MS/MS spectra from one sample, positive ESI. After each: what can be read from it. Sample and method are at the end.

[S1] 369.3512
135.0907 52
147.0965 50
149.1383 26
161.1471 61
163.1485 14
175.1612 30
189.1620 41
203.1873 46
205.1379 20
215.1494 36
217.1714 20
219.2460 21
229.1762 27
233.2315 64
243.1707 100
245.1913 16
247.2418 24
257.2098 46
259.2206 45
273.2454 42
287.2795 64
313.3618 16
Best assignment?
Composition C27H45+; not identified further. A better scan would help confirm this. Some main peaks are unassigned, so the spectrum may be mixed. RT 4406 s.

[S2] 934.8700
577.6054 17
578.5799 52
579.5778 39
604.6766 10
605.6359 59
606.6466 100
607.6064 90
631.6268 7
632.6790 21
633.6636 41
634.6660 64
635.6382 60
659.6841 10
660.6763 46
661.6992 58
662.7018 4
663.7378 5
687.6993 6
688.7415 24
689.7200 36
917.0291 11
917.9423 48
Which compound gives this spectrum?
Best ion formula, uncertain: C59H114NO6+. What was isolated is the M+2 isotope of that ion. RT 4402 s.

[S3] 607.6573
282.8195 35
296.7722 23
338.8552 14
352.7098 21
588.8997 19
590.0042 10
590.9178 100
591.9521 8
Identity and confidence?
Likely inorganic or metal-containing ion. Estimated probability 0.65. RT 4397 s.

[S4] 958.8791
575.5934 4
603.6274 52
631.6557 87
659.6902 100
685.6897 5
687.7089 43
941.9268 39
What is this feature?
Best ion formula, uncertain: C61H116NO6+. RT 4401 s.

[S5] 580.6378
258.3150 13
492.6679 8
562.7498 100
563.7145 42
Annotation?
Likely inorganic or metal-containing ion. Estimated probability 0.65. RT 4420 s.

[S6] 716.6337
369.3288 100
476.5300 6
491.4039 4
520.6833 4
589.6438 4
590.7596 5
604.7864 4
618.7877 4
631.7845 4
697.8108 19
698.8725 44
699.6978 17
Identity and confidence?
Best ion formula, uncertain: C49H82NO2+. A better scan would help confirm this. Some main peaks are unassigned, so the spectrum may be mixed. RT 4380 s.

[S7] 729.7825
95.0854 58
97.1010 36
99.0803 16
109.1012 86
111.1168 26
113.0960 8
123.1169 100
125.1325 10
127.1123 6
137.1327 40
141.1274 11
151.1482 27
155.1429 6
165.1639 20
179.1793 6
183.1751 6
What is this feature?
Ranked ion formulas (unconfirmed): C51H101O+ (95% of fragment height). Top candidate: [M+H]+ of C51H100O. If C51H101O+: fragments: 183.1751 C12H23O+, 179.1793 C13H23+, 165.1639 C12H21+, 155.1429 C10H19O+, 151.1482 C11H19+, 141.1274 C9H17O+, 137.1327 C10H17+, 127.1123 C8H15O+, 125.1325 C9H17+, 123.1169 C9H15+, 113.0960 C7H13O+, 111.1168 C8H15+, 109.1012 C8H13+, 99.0803 C6H11O+, 97.1010 C7H13+, 95.0854 C7H11+. RT 4403 s.

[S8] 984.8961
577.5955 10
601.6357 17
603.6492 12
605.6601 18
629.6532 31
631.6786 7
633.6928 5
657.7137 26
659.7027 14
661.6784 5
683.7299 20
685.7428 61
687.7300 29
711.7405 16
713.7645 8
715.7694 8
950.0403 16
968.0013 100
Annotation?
Best ion formula, uncertain: C63H118NO6+. RT 4409 s.

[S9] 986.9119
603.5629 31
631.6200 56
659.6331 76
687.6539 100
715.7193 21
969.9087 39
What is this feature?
Composition C63H120NO6+; not identified further. A better scan would help confirm this. Estimated probability 0.92. RT 4429 s.
Peak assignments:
659.6331 = C44H83O3+
687.6539 = C45H85NO3+•
969.9087 = C63H119NO5+•

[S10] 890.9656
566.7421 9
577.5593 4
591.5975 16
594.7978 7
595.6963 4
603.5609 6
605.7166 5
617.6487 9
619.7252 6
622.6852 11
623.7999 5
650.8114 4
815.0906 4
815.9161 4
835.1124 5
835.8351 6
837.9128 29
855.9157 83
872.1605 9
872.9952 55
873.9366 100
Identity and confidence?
Best ion formula, uncertain: C60H124NO2+. A better scan would help confirm this. RT 4425 s.

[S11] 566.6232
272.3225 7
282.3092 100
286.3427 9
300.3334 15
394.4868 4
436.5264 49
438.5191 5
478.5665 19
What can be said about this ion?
Composition C38H80NO+; not identified further. A better scan would help confirm this. Some main peaks are unassigned, so the spectrum may be mixed. RT 4418 s.

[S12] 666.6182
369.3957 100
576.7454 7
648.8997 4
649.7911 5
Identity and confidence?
Composition C45H80NO2+; not identified further. Likely class: Steroids and steroid derivatives. A better scan would help confirm this. Estimated probability 0.94. RT 4395 s.

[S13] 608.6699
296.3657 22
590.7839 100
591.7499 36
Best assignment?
Best ion formula, uncertain: C41H86NO+. RT 4393 s.

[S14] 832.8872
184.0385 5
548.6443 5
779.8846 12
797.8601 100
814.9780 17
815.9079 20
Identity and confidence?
Best ion formula, uncertain: C56H114NO2+. A better scan would help confirm this. RT 4381 s.

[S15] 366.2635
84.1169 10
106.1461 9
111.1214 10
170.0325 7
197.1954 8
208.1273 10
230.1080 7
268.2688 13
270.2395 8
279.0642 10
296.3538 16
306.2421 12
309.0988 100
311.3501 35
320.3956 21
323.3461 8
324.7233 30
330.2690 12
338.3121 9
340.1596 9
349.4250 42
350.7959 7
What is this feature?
Best ion formula, uncertain: C21H36NO4+. Some main peaks are unassigned, so the spectrum may be mixed. RT 4427 s.

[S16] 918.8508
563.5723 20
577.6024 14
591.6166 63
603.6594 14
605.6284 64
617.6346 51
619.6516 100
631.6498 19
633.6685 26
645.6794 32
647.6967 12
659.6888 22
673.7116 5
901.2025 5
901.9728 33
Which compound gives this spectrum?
Composition C58H112NO6+; not identified further. A better scan would help confirm this. RT 4386 s.

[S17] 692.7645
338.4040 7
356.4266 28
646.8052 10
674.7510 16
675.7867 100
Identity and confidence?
Likely inorganic or metal-containing ion. Estimated probability 0.65. RT 4384 s.

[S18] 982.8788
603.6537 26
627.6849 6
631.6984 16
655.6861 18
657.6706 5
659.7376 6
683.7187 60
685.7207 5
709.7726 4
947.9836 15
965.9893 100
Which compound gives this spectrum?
Best ion formula, uncertain: C63H116NO6+. A better scan would help confirm this. RT 4377 s.

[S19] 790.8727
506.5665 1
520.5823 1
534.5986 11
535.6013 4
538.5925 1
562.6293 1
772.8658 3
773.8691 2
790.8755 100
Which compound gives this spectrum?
Tentatively N,N-dioctadecyloctadecan-1-amine oxide, CCCCCCCCCCCCCCCCCC[N+]([O-])(CCCCCCCCCCCCCCCCCC)CCCCCCCCCCCCCCCCCC or a related isomer (C54H111NO, [M+H]+). Estimated probability 0.60. RT 4410 s.
Peak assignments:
506.5665 = C35H72N+
520.5823 = C36H74N+
534.5986 = C37H76N+
538.5925 = C36H76NO+
562.6293 = C39H80N+
772.8658 = C54H110N+
790.8755 = C54H112NO+ (precursor)
Chance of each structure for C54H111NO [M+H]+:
N,N-dioctadecyloctadecan-1-amine oxide, CCCCCCCCCCCCCCCCCC[N+]([O-])(CCCCCCCCCCCCCCCCCC)CCCCCCCCCCCCCCCCCC 0.60
not listed 0.40

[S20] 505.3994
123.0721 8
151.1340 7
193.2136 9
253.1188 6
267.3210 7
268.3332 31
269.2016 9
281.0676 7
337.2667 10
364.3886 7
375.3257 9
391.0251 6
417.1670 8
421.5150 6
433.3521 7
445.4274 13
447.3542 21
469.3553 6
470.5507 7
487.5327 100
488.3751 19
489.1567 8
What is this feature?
Best ion formula, uncertain: C30H53N2O4+. A better scan would help confirm this. Some main peaks are unassigned, so the spectrum may be mixed. RT 4378 s.

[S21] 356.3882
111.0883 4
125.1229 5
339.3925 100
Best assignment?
Composition C23H50NO+; not identified further. A better scan would help confirm this. RT 4406 s.

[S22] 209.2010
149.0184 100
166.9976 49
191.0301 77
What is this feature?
Composition C13H25N2+; not identified further. A better scan would help confirm this. Some main peaks are unassigned, so the spectrum may be mixed. RT 4432 s.

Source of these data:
Organism or sample type: Homo sapiens
Instrument: LTQ Orbitrap Velos
Treatment: mock infection
Material: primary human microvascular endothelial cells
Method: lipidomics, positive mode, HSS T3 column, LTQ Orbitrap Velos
Extract: MPLEx chloroform phase (lipids)
Time: 24 h
Title: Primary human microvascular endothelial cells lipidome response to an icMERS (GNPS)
